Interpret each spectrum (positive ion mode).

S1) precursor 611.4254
above 25% of base peak: 317.2089 [C18H30NaO3+]. below 25%: 507.3661,511.3396 [C30H48NaO5+],593.4178 [C36H58NaO5+ (loss of H2O)],611.4283 [precursor].
Result: Tentative composition C36H60NaO6+. Retention time: 7.0 min.

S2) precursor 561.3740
above 25% of base peak: 249.1095 [C12H18NaO4+],305.1356 [C15H22NaO5+],561.3755 [precursor].
Result: Tentative composition C31H54NaO7+. Retention time: 7.0 min.

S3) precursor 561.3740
above 25% of base peak: 249.1098 [C12H18NaO4+],305.1360 [C15H22NaO5+]. below 25%: 250.1132,306.1396,561.3786 [precursor].
Result: Tentative composition C31H54NaO7+. Retention time: 7.0 min.

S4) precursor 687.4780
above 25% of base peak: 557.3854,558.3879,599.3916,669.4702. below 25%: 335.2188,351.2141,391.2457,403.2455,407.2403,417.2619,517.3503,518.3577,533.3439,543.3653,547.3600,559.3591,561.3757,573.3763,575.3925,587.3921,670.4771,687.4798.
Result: Precursor loses H2O to 669.4702. Formula candidates: C39H68NaO8+ 0.67. If right, neutral C39H68O8, [M+Na]+. Under C39H68NaO8+: assigned ions: 669.4702 C39H66NaO7+, 599.3916 C34H56NaO7+, 587.3921 C33H56NaO7+, 573.3763 C32H54NaO7+, 559.3591 C31H52NaO7+, 547.3600 C30H52NaO7+, 543.3653 C31H52NaO6+, 533.3439 C29H50NaO7+, 417.2619 C25H37O5+, 407.2403 C21H36NaO6+, 403.2455 C22H36NaO5+, 391.2457 C21H36NaO5+, 351.2141 C18H32NaO5+, 335.2188 C18H32NaO4+. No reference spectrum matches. Retention time: 7.0 min.

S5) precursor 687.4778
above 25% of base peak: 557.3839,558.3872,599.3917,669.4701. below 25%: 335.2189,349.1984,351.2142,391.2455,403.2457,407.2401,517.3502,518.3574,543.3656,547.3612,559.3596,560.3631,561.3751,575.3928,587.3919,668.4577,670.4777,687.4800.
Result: Precursor loses H2O to 669.4701. Formula candidates: C39H68NaO8+ 0.79. If right, neutral C39H68O8, [M+Na]+. Under C39H68NaO8+: peaks explained: 669.4701 C39H66NaO7+, 599.3917 C34H56NaO7+, 587.3919 C33H56NaO7+, 561.3751 C31H54NaO7+, 559.3596 C31H52NaO7+, 543.3656 C31H52NaO6+, 407.2401 C21H36NaO6+, 403.2457 C22H36NaO5+, 391.2455 C21H36NaO5+, 351.2142 C18H32NaO5+, 349.1984 C18H30NaO5+, 335.2189 C18H32NaO4+. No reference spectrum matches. Retention time: 7.0 min.

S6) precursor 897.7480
above 25% of base peak: 615.4954,641.5106 [C39H70NaO5+]. below 25%: 319.2243 [C18H32NaO3+],321.2399 [C18H34NaO3+],577.5192 [C37H69O4+],599.5009,600.5047,613.4794 [C37H66NaO5+],614.4838,616.4995,640.4995,642.5150,897.7526 [precursor].
Result: Tentative composition C55H102NaO7+. Retention time: 7.0 min.

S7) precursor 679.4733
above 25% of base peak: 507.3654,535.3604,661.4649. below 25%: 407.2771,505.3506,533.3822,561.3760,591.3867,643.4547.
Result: Precursor loses H2O to 661.4649. Formula candidates: C37H68NaO9+ 0.58. If right, neutral C37H68O9, [M+Na]+. Under C37H68NaO9+: fragment formulas: 661.4649 C37H66NaO8+, 561.3760 C31H54NaO7+, 535.3604 C29H52NaO7+, 533.3822 C30H54NaO6+, 507.3654 C28H52NaO6+, 505.3506 C28H50NaO6+. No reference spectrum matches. Retention time: 7.2 min.

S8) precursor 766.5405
above 25% of base peak: 512.3189 [C25H47NNaO8+],766.5433 [precursor]. below 25%: 317.2447 [C19H34NaO2+],360.2505 [C20H35NNaO3+],479.2976 [C25H44NaO7+],494.3080 [C25H45NNaO7+],522.3035 [C26H45NNaO8+],540.3137 [C26H47NNaO9+],582.3607 [C29H53NNaO9+],586.4801 [C35H65NNaO4+],604.4905 [C35H67NNaO5+],646.5001,748.5332 [C41H75NNaO9+ (loss of H2O)].
Result: Likely the lipid HexCer 35:2;O4 (C41H77NO10, [M+Na]+). Retention time: 7.2 min.

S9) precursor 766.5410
above 25% of base peak: 512.3186 [C25H47NNaO8+],766.5427 [precursor]. below 25%: 317.2447 [C19H34NaO2+],360.2502 [C20H35NNaO3+],479.2972 [C25H44NaO7+],494.3080 [C25H45NNaO7+],522.3036 [C26H45NNaO8+],540.3132 [C26H47NNaO9+],582.3604 [C29H53NNaO9+],586.4797 [C35H65NNaO4+],604.4902 [C35H67NNaO5+],646.5021,647.4843,748.5323 [C41H75NNaO9+ (loss of H2O)].
Result: Likely the lipid HexCer 35:2;O4 (C41H77NO10, [M+Na]+). Retention time: 7.2 min.

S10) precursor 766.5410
above 25% of base peak: 512.3196,586.4810 [C35H65NNaO4+],604.4913 [C35H67NNaO5+],766.5446 [precursor]. below 25%: 317.2453 [C19H34NaO2+],360.2510 [C20H35NNaO3+],479.2984 [C25H44NaO7+],494.3091 [C25H45NNaO7+],522.3040 [C26H45NNaO8+],540.3148 [C26H47NNaO9+],582.3613 [C29H53NNaO9+],646.5022,748.5342 [C41H75NNaO9+ (loss of H2O)].
Result: Likely the lipid HexCer 35:2;O4 (C41H77NO10, [M+Na]+). Retention time: 7.3 min.

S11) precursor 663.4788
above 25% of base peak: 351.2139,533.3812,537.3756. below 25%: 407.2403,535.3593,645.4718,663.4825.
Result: Formula candidates: C38H64N4NaO4+ 0.10. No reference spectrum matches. Retention time: 7.3 min.

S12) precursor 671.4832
above 25% of base peak: 559.3968,561.3756 [C31H54NaO7+]. below 25%: 335.2190 [C18H32NaO4+],391.2453 [C21H36NaO5+],560.4002,562.3790,627.4594,671.4851 [precursor].
Result: Tentative composition C39H68NaO7+. Retention time: 7.3 min.

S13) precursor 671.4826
above 25% of base peak: 335.2192 [C18H32NaO4+],559.3970,561.3760. below 25%: 225.1096,391.2454 [C21H36NaO5+],562.3795,627.4589,671.4855 [precursor].
Result: Tentative composition C39H68NaO7+. Retention time: 7.3 min.

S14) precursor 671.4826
above 25% of base peak: 335.2189 [C18H32NaO4+],559.3965,561.3754 [C31H54NaO7+]. below 25%: 225.1096,336.2224,391.2451 [C21H36NaO5+],560.4001,562.3790,627.4595.
Result: Tentative composition C39H68NaO7+. Retention time: 7.3 min.

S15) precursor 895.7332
above 25% of base peak: 613.4803,638.4836,639.4955 [C39H68NaO5+],895.7386 [precursor]. below 25%: 315.1930,317.2086 [C18H30NaO3+],319.2242 [C18H32NaO3+],597.4844 [C37H66NaO4+],598.4888,599.5005,609.4495 [C37H62NaO5+],610.4519,611.4643 [C37H64NaO5+],614.4849,615.4955,637.4800 [C39H66NaO5+].
Result: Tentative composition C55H100NaO7+. Retention time: 7.3 min.

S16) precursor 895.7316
above 25% of base peak: 613.4799,638.4830,639.4951 [C39H68NaO5+],895.7397 [precursor]. below 25%: 315.1925 [C18H28NaO3+],317.2079 [C18H30NaO3+],319.2239 [C18H32NaO3+],320.2276,597.4836 [C37H66NaO4+],598.4877,599.4999 [C37H68NaO4+],609.4505,610.4519,611.4634 [C37H64NaO5+],614.4843,615.4954,637.4797 [C39H66NaO5+].
Result: Tentative composition C55H100NaO7+. Retention time: 7.3 min.

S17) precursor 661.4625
above 25% of base peak: 533.3806 [C30H54NaO6+],535.3596 [C29H52NaO7+]. below 25%: 349.1981 [C18H30NaO5+],405.2243 [C21H34NaO6+],587.3911 [C33H56NaO7+ (loss of C4H10O)],643.4535 [C37H64NaO7+ (loss of H2O)],661.4702 [precursor].
Result: Ion C37H66NaO8+, likely [M+Na]+ of C37H66O8; structure open. Retention time: 7.4 min.

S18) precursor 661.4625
above 25% of base peak: 533.3809 [C30H54NaO6+],535.3597 [C29H52NaO7+]. below 25%: 349.1982 [C18H30NaO5+],405.2244 [C21H34NaO6+],534.3843,536.3631,587.3912 [C33H56NaO7+ (loss of C4H10O)],643.4538 [C37H64NaO7+ (loss of H2O)].
Result: Ion C37H66NaO8+, likely [M+Na]+ of C37H66O8; structure open. Retention time: 7.4 min.

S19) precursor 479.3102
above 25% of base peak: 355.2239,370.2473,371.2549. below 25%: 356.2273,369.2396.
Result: Formula candidates: C29H44NaO4+ 0.08. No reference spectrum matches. Retention time: 7.4 min.

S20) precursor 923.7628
above 25% of base peak: 639.4958 [C39H68NaO5+],640.5005 [C39H69NaO5+•],641.5106 [C39H70NaO5+],923.7701 [precursor]. below 25%: 319.2245 [C18H32NaO3+],320.2275,321.2399 [C18H34NaO3+],603.5358,625.5173,626.5215,638.4844,642.5164,643.5277.
Result: Ion C57H104NaO7+, likely [M+Na]+ of C57H104O7; structure open. Class: Glycerolipids. Retention time: 7.4 min.

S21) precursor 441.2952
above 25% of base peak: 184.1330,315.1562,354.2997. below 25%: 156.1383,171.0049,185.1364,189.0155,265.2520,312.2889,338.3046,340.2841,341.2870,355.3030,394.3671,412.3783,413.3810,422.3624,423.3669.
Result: [M+Na]+ of C26H42O4; a weak lead is Diisononyl phthalate, CC(C)CCCCCCOC(=O)c1ccccc1C(=O)OCCCCCCC(C)C or something close to it. Much of the strong signal is not assigned to this ion. Retention time: 7.4 min.

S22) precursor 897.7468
above 25% of base peak: 615.4954,641.5107 [C39H70NaO5+]. below 25%: 319.2243 [C18H32NaO3+],321.2398 [C18H34NaO3+],577.5195 [C37H69O4+],599.5012,613.4797 [C37H66NaO5+],614.4840,639.4995,640.5026 [C39H69NaO5+•],641.4375,642.5146,897.7520 [precursor].
Result: Tentative composition C55H102NaO7+. Retention time: 7.5 min.

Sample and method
Species: Aspergillus sp. 3G and Phellinus noxius
MS platform: LTQ Orbitrap Elite
Preparation in this study: Coculture extract analysed by LC-MS/MS on an LTQ Orbitrap Elite in positive mode.
Treatment: co-culture with Phellinus noxius
Method: positive mode, LTQ Orbitrap Elite
Strain: 3G
Data set: Aspergillus 3G cocultured with Phellinus noxius
